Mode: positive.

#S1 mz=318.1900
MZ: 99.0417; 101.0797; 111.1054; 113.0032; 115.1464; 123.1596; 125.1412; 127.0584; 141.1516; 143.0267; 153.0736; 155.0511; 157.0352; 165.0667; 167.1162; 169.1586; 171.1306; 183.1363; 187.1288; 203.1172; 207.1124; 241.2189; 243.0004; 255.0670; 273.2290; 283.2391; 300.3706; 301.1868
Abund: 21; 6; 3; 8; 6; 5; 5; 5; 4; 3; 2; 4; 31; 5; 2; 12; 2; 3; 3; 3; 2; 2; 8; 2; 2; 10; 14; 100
The ion is C15H28NO6+. This scan alone may not settle the call. tR 575 s.

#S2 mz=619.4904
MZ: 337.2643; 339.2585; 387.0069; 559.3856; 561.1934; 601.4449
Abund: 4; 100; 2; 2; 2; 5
Ion formula probably C36H68NaO6+. This scan alone may not settle the call. tR 572 s.

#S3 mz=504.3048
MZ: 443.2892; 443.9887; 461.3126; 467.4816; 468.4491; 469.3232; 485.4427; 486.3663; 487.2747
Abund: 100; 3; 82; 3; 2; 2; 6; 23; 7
Ion formula probably C23H48NNaO7P+. This scan alone may not settle the call. tR 571 s.

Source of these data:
Sample origin: Homo sapiens
Instrument: LTQ Velos ETD
Study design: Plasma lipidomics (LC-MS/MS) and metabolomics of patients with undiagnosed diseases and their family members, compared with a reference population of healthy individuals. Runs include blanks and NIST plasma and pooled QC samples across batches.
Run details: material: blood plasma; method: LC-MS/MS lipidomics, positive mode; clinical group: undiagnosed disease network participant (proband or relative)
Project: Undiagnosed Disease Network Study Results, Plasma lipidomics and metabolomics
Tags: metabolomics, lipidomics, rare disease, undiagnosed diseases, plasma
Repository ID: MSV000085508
